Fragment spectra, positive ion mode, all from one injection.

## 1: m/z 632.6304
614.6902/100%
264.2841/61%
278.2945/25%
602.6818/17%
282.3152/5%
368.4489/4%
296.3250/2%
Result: Tentative composition C42H82NO2+. This scan alone may not settle the call. Much of the strong signal is not assigned to this ion. tR 25.0 min.

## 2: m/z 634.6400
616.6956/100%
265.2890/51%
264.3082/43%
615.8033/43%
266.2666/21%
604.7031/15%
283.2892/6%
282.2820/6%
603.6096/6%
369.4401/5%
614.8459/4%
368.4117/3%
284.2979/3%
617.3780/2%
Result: Reads as inorganic or metal-containing ion. This scan alone may not settle the call. Confidence 0.62. tR 25.2 min.

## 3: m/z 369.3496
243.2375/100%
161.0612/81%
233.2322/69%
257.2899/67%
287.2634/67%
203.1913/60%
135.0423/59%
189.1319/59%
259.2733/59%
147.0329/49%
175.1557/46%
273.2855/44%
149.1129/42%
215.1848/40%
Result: Tentative composition C27H45+. This scan alone may not settle the call. Much of the strong signal is not assigned to this ion. tR 25.2 min.

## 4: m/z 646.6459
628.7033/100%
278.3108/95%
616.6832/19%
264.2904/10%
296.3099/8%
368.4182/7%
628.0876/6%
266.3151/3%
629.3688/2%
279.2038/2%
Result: Ion formula C43H84NO2+; adduct and structure open. This scan alone may not settle the call. Much of the strong signal is not assigned to this ion. tR 25.3 min.

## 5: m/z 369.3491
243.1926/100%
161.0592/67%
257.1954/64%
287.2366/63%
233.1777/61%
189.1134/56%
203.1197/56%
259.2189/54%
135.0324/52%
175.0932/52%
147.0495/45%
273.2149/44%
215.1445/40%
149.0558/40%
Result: Ion formula C27H45+; adduct and structure open. This scan alone may not settle the call. Much of the strong signal is not assigned to this ion. tR 25.3 min.

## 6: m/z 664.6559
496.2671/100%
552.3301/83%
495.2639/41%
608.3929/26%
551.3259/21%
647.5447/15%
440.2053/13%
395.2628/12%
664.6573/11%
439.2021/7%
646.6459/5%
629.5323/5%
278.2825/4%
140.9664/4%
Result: Tentative composition C43H86NO3+. Much of the strong signal is not assigned to this ion. tR 25.4 min.

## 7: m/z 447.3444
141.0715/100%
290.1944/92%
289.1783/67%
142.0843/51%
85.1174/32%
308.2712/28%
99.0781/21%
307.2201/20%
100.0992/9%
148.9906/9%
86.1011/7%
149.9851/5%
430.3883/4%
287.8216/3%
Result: Ion C28H47O4+, likely [M+H]+ of C28H46O4; structure open. Much of the strong signal is not assigned to this ion. tR 25.4 min.

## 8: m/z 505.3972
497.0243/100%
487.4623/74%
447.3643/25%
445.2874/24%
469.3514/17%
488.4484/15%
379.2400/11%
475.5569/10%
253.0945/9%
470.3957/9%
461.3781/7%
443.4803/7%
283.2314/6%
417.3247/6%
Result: Ion formula C30H53N2O4+; adduct and structure open. This scan alone may not settle the call. Much of the strong signal is not assigned to this ion. tR 25.4 min.

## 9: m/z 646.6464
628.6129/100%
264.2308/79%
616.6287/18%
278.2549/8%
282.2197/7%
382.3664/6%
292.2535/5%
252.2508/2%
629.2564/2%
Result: Likely the lipid Cer 43:1;O2 (C43H85NO3, [M+H-H2O]+). This scan alone may not settle the call. Confidence 0.85. tR 25.5 min.
Assigned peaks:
  264.2308 = C17H30NO+
  382.3664 = C24H48NO2+
  628.6129 = C43H80O2+•

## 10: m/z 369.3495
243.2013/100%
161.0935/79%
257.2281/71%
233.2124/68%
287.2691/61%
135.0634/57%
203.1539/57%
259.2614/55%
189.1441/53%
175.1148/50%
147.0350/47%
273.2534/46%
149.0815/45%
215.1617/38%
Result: Ion formula C27H45+; adduct and structure open. This scan alone may not settle the call. Much of the strong signal is not assigned to this ion. tR 25.6 min.

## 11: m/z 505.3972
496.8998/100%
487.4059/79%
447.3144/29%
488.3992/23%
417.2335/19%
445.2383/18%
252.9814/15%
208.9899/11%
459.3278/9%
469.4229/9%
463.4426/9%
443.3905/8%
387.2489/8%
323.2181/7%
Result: Ion formula C30H53N2O4+; adduct and structure open. This scan alone may not settle the call. tR 25.6 min.

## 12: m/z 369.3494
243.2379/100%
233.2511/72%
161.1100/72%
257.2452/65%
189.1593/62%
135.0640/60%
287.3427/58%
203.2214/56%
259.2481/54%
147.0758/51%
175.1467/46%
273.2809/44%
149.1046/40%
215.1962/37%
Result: Ion formula C27H45+; adduct and structure open. This scan alone may not settle the call. Much of the strong signal is not assigned to this ion. tR 25.8 min.

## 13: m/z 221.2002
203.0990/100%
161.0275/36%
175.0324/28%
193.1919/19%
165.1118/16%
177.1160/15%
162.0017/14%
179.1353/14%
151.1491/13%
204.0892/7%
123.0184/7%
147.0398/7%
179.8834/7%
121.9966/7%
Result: Formula: undetermined. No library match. tR 25.8 min.

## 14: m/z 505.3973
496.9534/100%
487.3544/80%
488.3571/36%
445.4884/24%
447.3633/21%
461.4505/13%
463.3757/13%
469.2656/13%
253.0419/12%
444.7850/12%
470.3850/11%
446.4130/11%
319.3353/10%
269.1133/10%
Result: Reads as siloxane background ion. This scan alone may not settle the call. Confidence 0.93. tR 25.9 min.

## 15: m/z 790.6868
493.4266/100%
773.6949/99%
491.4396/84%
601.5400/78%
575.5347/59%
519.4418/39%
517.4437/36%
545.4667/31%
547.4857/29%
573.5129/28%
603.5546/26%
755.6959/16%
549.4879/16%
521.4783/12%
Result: Tentative composition C49H92NO6+. tR 26.0 min.

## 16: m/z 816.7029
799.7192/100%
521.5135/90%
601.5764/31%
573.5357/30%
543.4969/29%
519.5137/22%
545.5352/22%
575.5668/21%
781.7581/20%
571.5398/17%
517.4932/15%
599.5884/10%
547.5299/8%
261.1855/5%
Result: Tentative composition C51H94NO6+. tR 26.1 min.

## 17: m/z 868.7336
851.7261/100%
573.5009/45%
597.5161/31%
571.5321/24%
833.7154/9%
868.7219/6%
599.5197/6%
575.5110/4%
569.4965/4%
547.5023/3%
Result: Tentative composition C55H98NO6+. tR 26.2 min.

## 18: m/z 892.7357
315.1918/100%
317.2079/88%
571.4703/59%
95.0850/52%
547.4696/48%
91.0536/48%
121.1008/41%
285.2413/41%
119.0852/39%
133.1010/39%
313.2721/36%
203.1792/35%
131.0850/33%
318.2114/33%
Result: Ion formula C57H98NO6+; adduct and structure open. Likely class: Glycerolipids. Confidence 0.93. tR 26.2 min.
Assigned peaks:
  91.0536 = C7H7+
  95.0850 = C7H11+
  119.0852 = C9H11+
  121.1008 = C9H13+
  131.0850 = C10H11+
  133.1010 = C10H13+
  203.1792 = C15H23+
  285.2413 = C17H33O3+
  313.2721 = C19H37O3+
  547.4696 = C35H63O4+
  571.4703 = C37H63O4+

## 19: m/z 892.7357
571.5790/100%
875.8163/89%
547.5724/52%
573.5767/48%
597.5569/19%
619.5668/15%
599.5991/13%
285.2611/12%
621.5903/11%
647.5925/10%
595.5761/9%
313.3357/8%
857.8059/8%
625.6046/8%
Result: Tentative composition C57H98NO6+. This scan alone may not settle the call. tR 26.2 min.

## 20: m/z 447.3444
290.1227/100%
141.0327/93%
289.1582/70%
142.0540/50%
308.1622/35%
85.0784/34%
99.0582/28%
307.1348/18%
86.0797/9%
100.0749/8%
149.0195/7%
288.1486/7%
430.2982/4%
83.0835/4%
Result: Tentative composition C28H47O4+. This scan alone may not settle the call. Much of the strong signal is not assigned to this ion. tR 26.3 min.

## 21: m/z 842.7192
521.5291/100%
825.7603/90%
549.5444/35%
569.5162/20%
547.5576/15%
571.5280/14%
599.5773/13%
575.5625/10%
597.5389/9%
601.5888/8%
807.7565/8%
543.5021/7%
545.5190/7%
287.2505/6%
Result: Tentative composition C53H96NO6+. tR 26.4 min.

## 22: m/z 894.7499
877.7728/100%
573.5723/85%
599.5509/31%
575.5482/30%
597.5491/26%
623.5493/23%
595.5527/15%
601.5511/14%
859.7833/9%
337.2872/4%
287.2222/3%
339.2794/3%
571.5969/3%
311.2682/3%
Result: Tentative composition C57H100NO6+. tR 26.5 min.

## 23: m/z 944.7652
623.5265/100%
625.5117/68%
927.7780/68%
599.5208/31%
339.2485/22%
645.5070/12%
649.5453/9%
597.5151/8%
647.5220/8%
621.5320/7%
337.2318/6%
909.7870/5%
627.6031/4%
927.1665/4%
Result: Tentative composition C61H102NO6+. tR 26.5 min.

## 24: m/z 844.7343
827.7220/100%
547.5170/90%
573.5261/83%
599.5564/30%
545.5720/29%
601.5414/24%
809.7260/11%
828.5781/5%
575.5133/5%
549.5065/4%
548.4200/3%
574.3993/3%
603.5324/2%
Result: Ion formula C53H98NO6+; adduct and structure open. This scan alone may not settle the call. tR 26.5 min.

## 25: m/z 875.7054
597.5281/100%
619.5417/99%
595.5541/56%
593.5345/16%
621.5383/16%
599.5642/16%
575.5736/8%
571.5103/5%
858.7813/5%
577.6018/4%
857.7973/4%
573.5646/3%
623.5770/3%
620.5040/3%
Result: Ion formula C55H96NaO6+; adduct and structure open. This scan alone may not settle the call. tR 26.8 min.

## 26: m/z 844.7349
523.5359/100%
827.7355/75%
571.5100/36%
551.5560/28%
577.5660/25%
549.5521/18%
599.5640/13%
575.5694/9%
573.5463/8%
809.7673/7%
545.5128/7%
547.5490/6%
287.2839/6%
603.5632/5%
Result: Tentative composition C53H98NO6+. tR 26.9 min.

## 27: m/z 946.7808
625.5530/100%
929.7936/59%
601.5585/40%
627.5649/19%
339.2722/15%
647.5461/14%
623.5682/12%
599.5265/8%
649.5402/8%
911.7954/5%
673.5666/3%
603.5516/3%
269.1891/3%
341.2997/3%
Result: Tentative composition C61H104NO6+. tR 26.9 min.

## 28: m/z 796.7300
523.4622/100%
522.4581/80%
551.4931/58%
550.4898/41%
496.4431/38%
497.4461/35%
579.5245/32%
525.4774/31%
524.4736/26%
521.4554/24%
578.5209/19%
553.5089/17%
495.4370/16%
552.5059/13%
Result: Formula: undetermined. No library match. tR 27.0 min.

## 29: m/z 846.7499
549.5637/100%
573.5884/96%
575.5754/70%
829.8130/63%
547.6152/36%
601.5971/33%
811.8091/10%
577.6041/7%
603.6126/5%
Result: Tentative composition C53H100NO6+. This scan alone may not settle the call. tR 27.1 min.

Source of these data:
Species: Homo sapiens
MS platform: LTQ Velos ETD
Clinical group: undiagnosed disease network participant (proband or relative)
Method: LC-MS/MS lipidomics, positive mode
Material: blood plasma
Dataset: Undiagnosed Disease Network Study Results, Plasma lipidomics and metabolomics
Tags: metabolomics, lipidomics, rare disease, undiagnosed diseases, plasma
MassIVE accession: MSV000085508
